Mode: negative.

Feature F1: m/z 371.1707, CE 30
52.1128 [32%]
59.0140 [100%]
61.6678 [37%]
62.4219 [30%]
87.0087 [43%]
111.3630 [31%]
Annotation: The ion is C18H27O8-. The spectrum may be mixed. Eluted at 403 s.
Peaks:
- 59.0140 = C2H3O2-
- 87.0087 = C3H3O3-

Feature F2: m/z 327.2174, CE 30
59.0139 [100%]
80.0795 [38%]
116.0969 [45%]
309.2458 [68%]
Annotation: The ion is C18H31O5-. This scan alone may not settle the call. The spectrum may be mixed. Eluted at 403 s.

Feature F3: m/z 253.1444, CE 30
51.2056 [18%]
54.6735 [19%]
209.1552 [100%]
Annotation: C14H21O4-; most likely C14H22O4 as [M-H]-. No structure assigned. This scan alone may not settle the call. The spectrum may be mixed. Eluted at 403 s.
Peaks:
- 209.1552 = C13H21O2-
Candidates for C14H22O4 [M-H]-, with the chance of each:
- C=C1C(=O)OC(CCCCCCCC)C1C(=O)O 0.23
- 4-methyl-2-octyl-5-oxo-2H-furan-3-carboxylic acid, CCCCCCCCC1OC(=O)C(C)=C1C(=O)O 0.03
- not listed 0.74

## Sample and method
Organism or sample type: Caenorhabditis elegans
Mass spectrometer: Thermo Orbitrap ID-X Tribrid
Material: whole worms (day 1 adults)
Time: day 1 adult
Medium: NGM plates with OP50, 51 mM NaCl
Method: negative mode lipidomics, C18
Genotype: osm-8(dr170) mutant
Run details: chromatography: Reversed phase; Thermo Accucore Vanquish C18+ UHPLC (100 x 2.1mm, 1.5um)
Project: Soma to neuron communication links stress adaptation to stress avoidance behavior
